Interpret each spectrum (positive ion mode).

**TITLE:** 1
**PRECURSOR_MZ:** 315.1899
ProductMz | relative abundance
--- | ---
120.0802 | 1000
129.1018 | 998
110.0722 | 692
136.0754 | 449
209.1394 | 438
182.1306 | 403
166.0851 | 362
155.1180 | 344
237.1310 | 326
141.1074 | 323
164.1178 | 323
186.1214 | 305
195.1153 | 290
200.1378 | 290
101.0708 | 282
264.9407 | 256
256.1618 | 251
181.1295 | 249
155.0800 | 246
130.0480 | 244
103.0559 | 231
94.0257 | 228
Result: By mass alone: 155.1180 C8H15N2O+, 120.0802 C8H10N+, 101.0708 C4H9N2O+. No confident formula. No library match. Elutes at 3.3 min.

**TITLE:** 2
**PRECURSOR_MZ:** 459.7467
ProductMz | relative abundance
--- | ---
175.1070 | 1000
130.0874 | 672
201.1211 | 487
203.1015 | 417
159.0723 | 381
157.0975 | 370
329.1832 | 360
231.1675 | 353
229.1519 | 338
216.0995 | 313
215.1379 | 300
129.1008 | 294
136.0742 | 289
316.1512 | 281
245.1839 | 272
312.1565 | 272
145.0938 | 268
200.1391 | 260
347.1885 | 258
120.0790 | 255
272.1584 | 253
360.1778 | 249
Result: No confident formula. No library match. Elutes at 3.3 min.

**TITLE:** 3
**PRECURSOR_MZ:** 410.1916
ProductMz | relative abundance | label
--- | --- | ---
201.1225 | 1000 | C9H17N2O3+
136.0758 | 340 | C8H10NO+
129.1020 | 203 | C6H13N2O+
141.0997 | 188 | 
156.0999 | 181 | 
202.1252 | 156 | 
184.0974 | 147 | C9H14NO3+
138.0926 | 127 | 
183.1129 | 124 | C9H15N2O2+
120.0817 | 120 | 
157.1063 | 118 | 
137.0782 | 112 | 
110.0725 | 92 | 
159.0934 | 91 | 
227.1087 | 82 | 
147.0435 | 80 | C9H7O2+
165.0521 | 75 | 
310.1454 | 71 | 
182.0808 | 70 | C9H12NO3+
171.0782 | 63 | 
91.0543 | 62 | C7H7+
188.0698 | 61 | C11H10NO2+
Result: Ion formula probably C19H28N3O7+. (p = 0.60). Elutes at 3.4 min.

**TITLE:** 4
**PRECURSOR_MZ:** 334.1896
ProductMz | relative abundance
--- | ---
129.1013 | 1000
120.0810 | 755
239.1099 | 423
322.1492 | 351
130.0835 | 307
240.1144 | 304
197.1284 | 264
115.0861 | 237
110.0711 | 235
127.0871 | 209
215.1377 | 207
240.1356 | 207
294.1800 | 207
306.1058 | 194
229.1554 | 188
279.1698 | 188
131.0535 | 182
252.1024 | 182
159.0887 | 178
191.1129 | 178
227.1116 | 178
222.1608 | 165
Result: By mass alone: 127.0871 C6H11N2O+, 120.0810 C8H10N+, 115.0861 C5H11N2O+. Formula candidates: C13H28N5O3S+ 0.28. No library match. Elutes at 3.4 min.

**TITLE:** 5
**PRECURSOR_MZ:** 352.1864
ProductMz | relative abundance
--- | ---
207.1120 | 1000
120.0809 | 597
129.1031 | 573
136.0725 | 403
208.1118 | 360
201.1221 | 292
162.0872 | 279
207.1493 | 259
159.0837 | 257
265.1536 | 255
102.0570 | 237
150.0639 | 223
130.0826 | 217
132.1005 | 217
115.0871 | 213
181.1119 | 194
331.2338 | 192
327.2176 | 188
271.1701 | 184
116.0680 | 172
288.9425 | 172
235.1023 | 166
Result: By mass alone: 120.0809 C8H10N+, 115.0871 C5H11N2O+. No confident formula. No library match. Elutes at 3.4 min.

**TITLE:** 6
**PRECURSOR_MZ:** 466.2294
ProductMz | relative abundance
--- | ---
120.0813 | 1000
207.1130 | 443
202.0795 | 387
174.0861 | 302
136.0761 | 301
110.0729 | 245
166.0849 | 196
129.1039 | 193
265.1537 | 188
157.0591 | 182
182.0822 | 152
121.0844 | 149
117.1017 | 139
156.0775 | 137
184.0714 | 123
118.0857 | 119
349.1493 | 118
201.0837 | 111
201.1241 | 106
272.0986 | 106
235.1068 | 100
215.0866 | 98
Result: By mass alone: 136.0761 C8H10NO+, 120.0813 C8H10N+, 118.0857 C5H12NO2+, 117.1017 C5H13N2O+. No confident formula. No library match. Elutes at 3.5 min.

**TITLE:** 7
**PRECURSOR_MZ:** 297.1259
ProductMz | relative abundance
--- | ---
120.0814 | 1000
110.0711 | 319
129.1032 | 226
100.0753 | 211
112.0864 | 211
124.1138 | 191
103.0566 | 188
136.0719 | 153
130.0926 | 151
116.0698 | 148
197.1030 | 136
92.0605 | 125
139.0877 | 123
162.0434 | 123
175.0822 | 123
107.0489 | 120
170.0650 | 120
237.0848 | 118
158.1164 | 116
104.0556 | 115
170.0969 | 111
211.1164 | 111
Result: By mass alone: 170.0969 C12H12N+, 120.0814 C8H10N+, 116.0698 C5H10NO2+. No confident formula. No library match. Elutes at 3.5 min.

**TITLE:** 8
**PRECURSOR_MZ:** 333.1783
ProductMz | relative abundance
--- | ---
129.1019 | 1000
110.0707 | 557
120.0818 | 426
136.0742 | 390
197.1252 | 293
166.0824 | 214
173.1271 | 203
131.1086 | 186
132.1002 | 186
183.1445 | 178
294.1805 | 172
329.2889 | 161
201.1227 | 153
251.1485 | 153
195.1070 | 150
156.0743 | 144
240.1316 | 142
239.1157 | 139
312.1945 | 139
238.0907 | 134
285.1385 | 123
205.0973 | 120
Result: No confident formula. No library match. Elutes at 3.5 min.

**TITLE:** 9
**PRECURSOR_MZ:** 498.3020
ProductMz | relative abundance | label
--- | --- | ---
498.3020 | 1000 | C22H40N7O6+ (precursor)
136.0757 | 596 | C8H10NO+
268.1392 | 524 | C11H18N5O3+
251.1126 | 342 | C11H15N4O3+
129.1015 | 309 | C6H13N2O+
240.1460 | 224 | 
209.0858 | 223 | 
399.2347 | 223 | C17H31N6O5+ (C5H9NO lost)
112.0885 | 183 | 
400.2417 | 178 | 
364.1972 | 176 | C17H26N5O4+
243.1339 | 158 | 
102.0557 | 154 | C4H8NO2+
187.1051 | 152 | 
183.1091 | 151 | C4H15N4O4+
226.1164 | 149 | 
223.1545 | 147 | 
216.1008 | 146 | C13H14NO2+
120.0806 | 142 | C8H10N+
156.0992 | 142 | 
215.1370 | 141 | 
254.1160 | 137 | C16H16NO2+
Result: Likely formula C22H39N7O6 ([M+H]+, ion C22H40N7O6+). A better scan would help confirm this. (p = 0.86). Elutes at 3.5 min.
Ranked candidates for C22H39N7O6 [M+H]+: 0.10 CC(C)CC(NC(=O)C(CCCNC(=N)N)NC(=O)C1CCC(=O)N1)C(=O)NC(C(=O)O)C(C)C (in silico) | 0.04 CCC(C)C(NC(=O)C(CCCNC(=N)N)NC(=O)C1CCC(=O)N1)C(=O)NC(C(=O)O)C(C)C (in silico) | 0.86 not listed

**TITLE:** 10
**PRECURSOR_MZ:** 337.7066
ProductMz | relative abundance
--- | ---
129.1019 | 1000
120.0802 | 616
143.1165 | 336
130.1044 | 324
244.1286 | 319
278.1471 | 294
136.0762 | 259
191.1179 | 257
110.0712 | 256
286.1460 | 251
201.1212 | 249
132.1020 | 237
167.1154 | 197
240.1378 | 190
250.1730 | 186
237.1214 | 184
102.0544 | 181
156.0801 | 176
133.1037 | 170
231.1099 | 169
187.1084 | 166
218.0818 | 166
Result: By mass alone: 136.0762 C8H10NO+, 132.1020 C6H14NO2+, 120.0802 C8H10N+, 102.0544 C4H8NO2+. No confident formula. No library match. Elutes at 3.5 min.

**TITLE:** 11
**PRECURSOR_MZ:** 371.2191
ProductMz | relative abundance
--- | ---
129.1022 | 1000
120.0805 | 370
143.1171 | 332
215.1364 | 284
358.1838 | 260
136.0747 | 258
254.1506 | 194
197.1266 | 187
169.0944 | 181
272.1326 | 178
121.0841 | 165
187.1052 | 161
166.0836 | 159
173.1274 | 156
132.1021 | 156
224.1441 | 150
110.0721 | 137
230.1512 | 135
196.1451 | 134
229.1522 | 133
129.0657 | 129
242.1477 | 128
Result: By mass alone: 132.1021 C6H14NO2+, 129.1022 C6H13N2O+, 120.0805 C8H10N+. No confident formula. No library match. Elutes at 3.6 min.

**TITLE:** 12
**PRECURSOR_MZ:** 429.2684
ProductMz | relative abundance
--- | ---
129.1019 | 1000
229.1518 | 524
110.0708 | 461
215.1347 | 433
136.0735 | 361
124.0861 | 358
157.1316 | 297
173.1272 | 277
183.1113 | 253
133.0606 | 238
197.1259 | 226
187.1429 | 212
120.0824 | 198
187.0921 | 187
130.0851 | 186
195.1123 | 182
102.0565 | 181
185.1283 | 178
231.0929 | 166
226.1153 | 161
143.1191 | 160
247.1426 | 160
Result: No confident formula. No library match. Elutes at 3.6 min.

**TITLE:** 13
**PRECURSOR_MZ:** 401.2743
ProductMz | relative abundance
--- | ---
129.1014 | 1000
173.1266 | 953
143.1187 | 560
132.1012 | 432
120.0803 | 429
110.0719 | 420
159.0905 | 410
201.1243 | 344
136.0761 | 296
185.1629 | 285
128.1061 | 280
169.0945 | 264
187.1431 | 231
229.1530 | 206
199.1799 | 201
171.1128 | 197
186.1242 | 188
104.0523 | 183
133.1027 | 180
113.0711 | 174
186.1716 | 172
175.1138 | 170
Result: By mass alone: 159.0905 C10H11N2+, 136.0761 C8H10NO+, 120.0803 C8H10N+, 113.0711 C5H9N2O+. No confident formula. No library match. Elutes at 3.8 min.

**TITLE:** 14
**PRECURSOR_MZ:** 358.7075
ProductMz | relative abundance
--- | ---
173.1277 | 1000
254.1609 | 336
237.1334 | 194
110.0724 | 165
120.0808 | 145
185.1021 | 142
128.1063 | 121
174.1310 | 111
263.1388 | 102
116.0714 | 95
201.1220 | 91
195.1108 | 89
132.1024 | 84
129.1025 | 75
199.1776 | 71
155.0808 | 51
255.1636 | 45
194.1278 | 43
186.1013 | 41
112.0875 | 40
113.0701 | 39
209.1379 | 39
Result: By mass alone: 132.1024 C6H14NO2+, 129.1025 C6H13N2O+, 120.0808 C8H10N+. No confident formula. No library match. Elutes at 3.8 min.

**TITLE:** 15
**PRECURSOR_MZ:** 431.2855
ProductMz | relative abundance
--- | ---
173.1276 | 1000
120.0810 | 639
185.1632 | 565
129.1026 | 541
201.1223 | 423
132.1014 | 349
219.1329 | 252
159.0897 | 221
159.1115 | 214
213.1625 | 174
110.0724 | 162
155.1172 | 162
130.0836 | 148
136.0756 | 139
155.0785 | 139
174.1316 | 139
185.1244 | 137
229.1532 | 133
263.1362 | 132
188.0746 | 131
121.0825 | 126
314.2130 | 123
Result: By mass alone: 136.0756 C8H10NO+, 129.1026 C6H13N2O+, 120.0810 C8H10N+. No confident formula. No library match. Elutes at 3.9 min.

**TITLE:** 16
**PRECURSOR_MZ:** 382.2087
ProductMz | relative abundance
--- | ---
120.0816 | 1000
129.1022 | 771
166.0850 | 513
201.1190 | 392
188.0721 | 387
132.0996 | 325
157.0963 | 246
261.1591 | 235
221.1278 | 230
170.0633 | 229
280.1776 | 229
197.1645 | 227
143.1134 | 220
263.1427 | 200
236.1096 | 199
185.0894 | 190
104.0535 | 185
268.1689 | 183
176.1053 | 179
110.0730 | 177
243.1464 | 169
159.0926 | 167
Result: By mass alone: 129.1022 C6H13N2O+. No confident formula. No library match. Elutes at 3.9 min.

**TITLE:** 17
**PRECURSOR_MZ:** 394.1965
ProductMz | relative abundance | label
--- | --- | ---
120.0808 | 1000 | C8H10N+
201.1223 | 776 | C9H17N2O3+
141.1014 | 339 | C7H13N2O+
183.1114 | 277 | C9H15N2O2+
129.1027 | 226 | C6H13N2O+
170.0455 | 180 | 
166.0853 | 174 | C9H12NO2+
184.0980 | 156 | C12H12N2+•
156.1018 | 144 | C8H14NO2+
202.1266 | 136 | 
132.1017 | 132 | C6H14NO2+
136.0762 | 128 | C8H10NO+
216.0934 | 124 | C17H12+•
235.1153 | 115 | 
110.0719 | 113 | 
339.1889 | 112 | C17H27N2O5+ (C2HNO lost)
119.0477 | 110 | C8H7O+
225.1675 | 110 | 
187.1051 | 109 | 
97.0392 | 105 | C4H5N2O+
159.0910 | 104 | C10H11N2+
271.1835 | 99 | 
Result: Likely formula C19H27N3O6 ([M+H]+, ion C19H28N3O6+). (p = 0.82). Elutes at 3.9 min.
Ranked candidates for C19H27N3O6 [M+H]+: 0.29 Asp-Leu-Phe, CC(C)CC(NC(=O)C(N)CC(=O)O)C(=O)NC(Cc1ccccc1)C(=O)O | 0.05 Asp-Ile-Phe, CCC(C)C(NC(=O)C(N)CC(=O)O)C(=O)NC(Cc1ccccc1)C(=O)O | 0.05 Glu-Val-Phe, CC(C)C(NC(=O)C(N)CCC(=O)O)C(=O)NC(Cc1ccccc1)C(=O)O | 0.04 Leu-Asp-Phe, CC(C)CC(N)C(=O)NC(CC(=O)O)C(=O)NC(Cc1ccccc1)C(=O)O | 0.57 not listed

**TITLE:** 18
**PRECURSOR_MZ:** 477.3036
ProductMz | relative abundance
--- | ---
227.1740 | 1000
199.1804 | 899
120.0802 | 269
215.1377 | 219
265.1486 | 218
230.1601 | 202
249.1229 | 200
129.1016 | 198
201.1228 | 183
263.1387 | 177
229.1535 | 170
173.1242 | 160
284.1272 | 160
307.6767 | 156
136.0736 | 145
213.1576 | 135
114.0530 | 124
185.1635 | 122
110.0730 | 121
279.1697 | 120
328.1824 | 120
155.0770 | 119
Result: By mass alone: 120.0802 C8H10N+. No confident formula. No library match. Elutes at 4.0 min.

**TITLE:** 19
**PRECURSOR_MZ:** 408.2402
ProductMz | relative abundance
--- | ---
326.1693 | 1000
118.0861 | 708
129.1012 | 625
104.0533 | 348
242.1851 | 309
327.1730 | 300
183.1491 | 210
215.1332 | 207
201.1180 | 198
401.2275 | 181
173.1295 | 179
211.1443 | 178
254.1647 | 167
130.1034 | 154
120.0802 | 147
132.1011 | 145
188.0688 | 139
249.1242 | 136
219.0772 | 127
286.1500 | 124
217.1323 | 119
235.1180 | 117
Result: By mass alone: 120.0802 C8H10N+, 118.0861 C5H12NO2+. No confident formula. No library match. Elutes at 4.1 min.

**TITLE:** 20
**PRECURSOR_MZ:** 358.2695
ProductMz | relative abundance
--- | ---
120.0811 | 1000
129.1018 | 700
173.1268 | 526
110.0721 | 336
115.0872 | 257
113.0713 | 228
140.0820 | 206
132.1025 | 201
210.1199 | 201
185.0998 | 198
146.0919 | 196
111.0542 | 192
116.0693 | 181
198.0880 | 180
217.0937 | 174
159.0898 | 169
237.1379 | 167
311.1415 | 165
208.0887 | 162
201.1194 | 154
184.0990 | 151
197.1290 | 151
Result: By mass alone: 132.1025 C6H14NO2+, 120.0811 C8H10N+, 116.0693 C5H10NO2+, 115.0872 C5H11N2O+, 113.0713 C5H9N2O+. No confident formula. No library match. Elutes at 4.1 min.

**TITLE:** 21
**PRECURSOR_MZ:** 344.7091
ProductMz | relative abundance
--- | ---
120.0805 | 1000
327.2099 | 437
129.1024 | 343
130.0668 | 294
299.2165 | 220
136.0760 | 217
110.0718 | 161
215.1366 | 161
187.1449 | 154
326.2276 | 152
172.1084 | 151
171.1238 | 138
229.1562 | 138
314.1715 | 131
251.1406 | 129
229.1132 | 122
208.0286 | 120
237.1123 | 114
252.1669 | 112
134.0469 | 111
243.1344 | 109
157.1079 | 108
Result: By mass alone: 136.0760 C8H10NO+, 129.1024 C6H13N2O+, 120.0805 C8H10N+. No confident formula. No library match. Elutes at 4.1 min.

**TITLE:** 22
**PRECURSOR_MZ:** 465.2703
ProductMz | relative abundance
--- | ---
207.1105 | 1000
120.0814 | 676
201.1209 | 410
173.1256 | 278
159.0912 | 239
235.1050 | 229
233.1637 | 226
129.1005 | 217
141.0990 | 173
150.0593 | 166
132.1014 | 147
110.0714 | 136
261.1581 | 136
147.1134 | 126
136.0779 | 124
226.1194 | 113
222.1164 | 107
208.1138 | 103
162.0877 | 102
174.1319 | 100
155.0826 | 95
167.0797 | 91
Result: By mass alone: 120.0814 C8H10N+. No confident formula. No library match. Elutes at 4.1 min.

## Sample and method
Organism: Homo sapiens
MS platform: maXis
Sample metadata: treatment: uncultured sputum; material: cystic fibrosis sputum; clinical group: cystic fibrosis
Project: WinCF pH Experiment Dec 2015
Repository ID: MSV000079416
